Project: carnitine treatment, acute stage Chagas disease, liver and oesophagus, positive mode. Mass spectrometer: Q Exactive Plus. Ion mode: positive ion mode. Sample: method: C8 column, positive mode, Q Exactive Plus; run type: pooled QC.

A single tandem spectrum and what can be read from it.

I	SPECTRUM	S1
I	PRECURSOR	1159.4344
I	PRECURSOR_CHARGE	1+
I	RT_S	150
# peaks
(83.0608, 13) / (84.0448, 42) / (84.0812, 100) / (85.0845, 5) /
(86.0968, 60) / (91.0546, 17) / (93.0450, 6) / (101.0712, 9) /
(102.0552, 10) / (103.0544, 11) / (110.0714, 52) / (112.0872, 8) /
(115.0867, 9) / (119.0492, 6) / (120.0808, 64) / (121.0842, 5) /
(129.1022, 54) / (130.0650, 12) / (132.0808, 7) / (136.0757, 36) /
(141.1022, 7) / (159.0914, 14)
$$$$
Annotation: Fragments with one fitting formula: 159.0914 C10H11N2+, 141.1022 C7H13N2O+, 136.0757 C8H10NO+, 132.0808 C9H10N+, 130.0650 C9H8N+, 129.1022 C6H13N2O+, 120.0808 C8H10N+, 115.0867 C5H11N2O+, 112.0872 C5H10N3+, 110.0714 C5H8N3+, 103.0544 C8H7+, 102.0552 C4H8NO2+, 101.0712 C4H9N2O+, 93.0450 C5H5N2+, 91.0546 C7H7+, 86.0968 C5H12N+, 84.0812 C5H10N+, 84.0448 C4H6NO+, 83.0608 C4H7N2+. Possible markers: 136.0757 (tyrosine immonium), 120.0808 (phenylalanine immonium), 110.0714 (histidine immonium). No confident formula. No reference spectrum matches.
